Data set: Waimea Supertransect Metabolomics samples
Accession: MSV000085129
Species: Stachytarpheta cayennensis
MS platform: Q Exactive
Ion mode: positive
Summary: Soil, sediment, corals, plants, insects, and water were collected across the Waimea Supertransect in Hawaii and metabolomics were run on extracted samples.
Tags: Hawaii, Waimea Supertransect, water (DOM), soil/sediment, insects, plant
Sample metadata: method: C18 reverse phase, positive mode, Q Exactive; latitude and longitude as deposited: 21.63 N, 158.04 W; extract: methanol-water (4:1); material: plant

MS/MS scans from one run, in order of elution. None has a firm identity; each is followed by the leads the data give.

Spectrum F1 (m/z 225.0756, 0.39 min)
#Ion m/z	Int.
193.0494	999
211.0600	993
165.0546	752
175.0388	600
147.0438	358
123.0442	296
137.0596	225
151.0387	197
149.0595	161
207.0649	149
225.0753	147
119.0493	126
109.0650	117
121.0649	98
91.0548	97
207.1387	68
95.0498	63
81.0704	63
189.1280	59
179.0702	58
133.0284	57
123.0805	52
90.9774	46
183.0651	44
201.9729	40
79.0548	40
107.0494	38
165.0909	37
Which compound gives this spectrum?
Likely formula C11H12O5 ([M+H]+, ion C11H13O5+).
Peak assignments: 225.0753 precursor | 211.0600 C10H11O5+ loss of CH2 | 207.0649 C11H11O4+ loss of H2O | 193.0494 C10H9O4+ loss of CH4O | 183.0651 C9H11O4+ loss of C2H2O | 179.0702 C10H11O3+ loss of CH2O2 | 175.0388 C10H7O3+ loss of CH6O2 | 165.0546 C9H9O3+ loss of C2H4O2 | 151.0387 C8H7O3+ loss of C3H6O2 | 149.0595 C9H9O2+ loss of C2H4O3 | 147.0438 C9H7O2+ loss of C2H6O3 | 137.0596 C8H9O2+ loss of C3H4O3 | 133.0284 C8H5O2+ loss of C3H8O3 | 123.0805 C8H11O+ | 123.0442 C7H7O2+ | 121.0649 C8H9O+ | 119.0493 C8H7O+ | 109.0650 C7H9O+ | 95.0498 C6H7O+ | 91.0548 C7H7+ | 81.0704 C6H9+
Structure candidates for C11H12O5 [M+H]+, most likely first: Elenolide, CC=C(C=O)C1CC(=O)OC=C1C(=O)OC 8% | COC(=O)C1=COC2OC(=O)C3CCC1C23 7% | CC=C1C(=O)OC2CC1C(C(=O)OC)=CO2 5% | 4-[3-(methoxymethyl)furan-2-yl]oxane-2,6-dione, COCc1ccoc1C1CC(=O)OC(=O)C1 4% | none of these 76%

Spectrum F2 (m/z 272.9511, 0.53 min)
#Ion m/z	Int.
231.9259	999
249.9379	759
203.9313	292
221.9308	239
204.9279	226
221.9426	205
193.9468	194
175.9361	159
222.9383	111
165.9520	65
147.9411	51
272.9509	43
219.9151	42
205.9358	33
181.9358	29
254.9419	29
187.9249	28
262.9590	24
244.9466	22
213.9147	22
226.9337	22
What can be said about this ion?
Likely inorganic or metal-containing ion.

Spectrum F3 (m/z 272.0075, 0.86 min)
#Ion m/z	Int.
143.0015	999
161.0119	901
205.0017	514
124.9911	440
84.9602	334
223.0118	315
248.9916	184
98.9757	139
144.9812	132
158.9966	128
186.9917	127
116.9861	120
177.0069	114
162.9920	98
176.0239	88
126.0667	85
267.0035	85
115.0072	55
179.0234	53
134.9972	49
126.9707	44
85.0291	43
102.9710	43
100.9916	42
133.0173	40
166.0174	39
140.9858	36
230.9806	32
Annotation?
Reads as calcium adduct ion (CaC8H10NO7+).

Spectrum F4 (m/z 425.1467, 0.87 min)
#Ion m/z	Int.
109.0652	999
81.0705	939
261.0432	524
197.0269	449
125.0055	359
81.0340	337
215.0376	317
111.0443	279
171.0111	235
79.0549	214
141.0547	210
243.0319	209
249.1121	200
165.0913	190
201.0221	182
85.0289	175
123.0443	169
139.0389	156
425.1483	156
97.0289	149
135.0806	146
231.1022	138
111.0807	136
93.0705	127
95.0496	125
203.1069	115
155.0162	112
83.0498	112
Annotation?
Fragments with one fitting formula: 141.0547 C7H9O3+, 139.0389 C7H7O3+, 135.0806 C9H11O+, 123.0443 C7H7O2+, 111.0807 C7H11O+, 111.0443 C6H7O2+, 109.0652 C7H9O+, 97.0289 C5H5O2+, 95.0496 C6H7O+, 93.0705 C7H9+, 85.0289 C4H5O2+, 83.0498 C5H7O+, 81.0705 C6H9+, 81.0340 C5H5O+, 79.0549 C6H7+.

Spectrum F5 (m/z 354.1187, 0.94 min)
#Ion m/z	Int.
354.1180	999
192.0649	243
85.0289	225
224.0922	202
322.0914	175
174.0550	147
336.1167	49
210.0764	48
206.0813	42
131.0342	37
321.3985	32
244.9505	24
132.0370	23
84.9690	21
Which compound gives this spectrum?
Composition C16H20NO8+; not identified further.
Peak assignments: 354.1180 precursor | 224.0922 C11H14NO4+ | 210.0764 C10H12NO4+ | 206.0813 C11H12NO3+ | 174.0550 C10H8NO2+ | 131.0342 C5H7O4+ | 85.0289 C4H5O2+

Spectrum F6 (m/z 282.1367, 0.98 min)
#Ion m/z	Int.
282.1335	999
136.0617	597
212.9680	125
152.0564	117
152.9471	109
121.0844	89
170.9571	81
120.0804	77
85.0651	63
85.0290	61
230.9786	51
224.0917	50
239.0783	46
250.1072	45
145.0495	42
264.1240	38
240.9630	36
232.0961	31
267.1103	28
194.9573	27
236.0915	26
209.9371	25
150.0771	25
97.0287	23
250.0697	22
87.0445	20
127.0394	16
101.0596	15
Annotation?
Fragments with one fitting formula: 136.0617 C5H6N5+, 85.0651 C5H9O+.

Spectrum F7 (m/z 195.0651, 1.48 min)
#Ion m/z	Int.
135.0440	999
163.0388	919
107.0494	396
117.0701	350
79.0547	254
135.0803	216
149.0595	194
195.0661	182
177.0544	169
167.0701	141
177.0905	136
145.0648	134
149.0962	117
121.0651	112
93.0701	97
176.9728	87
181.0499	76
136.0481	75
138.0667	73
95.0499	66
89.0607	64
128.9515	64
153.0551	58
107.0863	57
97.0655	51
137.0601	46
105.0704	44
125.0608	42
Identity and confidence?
Likely formula C10H10O4 ([M+H]+, ion C10H11O4+).
Peak assignments: 195.0661 precursor | 181.0499 C9H9O4+ loss of CH2 | 177.0544 C10H9O3+ loss of H2O | 167.0701 C9H11O3+ loss of CO | 163.0388 C9H7O3+ loss of CH4O | 153.0551 C8H9O3+ loss of C2H2O | 149.0595 C9H9O2+ loss of CH2O2 | 137.0601 C8H9O2+ loss of C2H2O2 | 135.0440 C8H7O2+ loss of C2H4O2 | 125.0608 C7H9O2+ loss of C3H2O2 | 121.0651 C8H9O+ loss of C2H2O3 | 117.0701 C9H9+ loss of CH2O4 | 107.0863 C8H11+ loss of C2O4 | 107.0494 C7H7O+ loss of C3H4O3 | 105.0704 C8H9+ loss of C2H2O4 | 97.0655 C6H9O+ loss of C4H2O3 | 95.0499 C6H7O+ | 93.0701 C7H9+ | 79.0547 C6H7+

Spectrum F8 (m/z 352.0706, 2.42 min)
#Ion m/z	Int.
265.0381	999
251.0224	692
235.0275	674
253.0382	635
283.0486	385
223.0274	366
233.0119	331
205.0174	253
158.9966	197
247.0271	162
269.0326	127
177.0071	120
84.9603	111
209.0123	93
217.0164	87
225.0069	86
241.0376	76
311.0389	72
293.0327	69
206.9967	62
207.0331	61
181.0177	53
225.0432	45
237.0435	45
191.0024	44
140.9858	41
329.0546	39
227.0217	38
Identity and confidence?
Likely metal adduct ion.
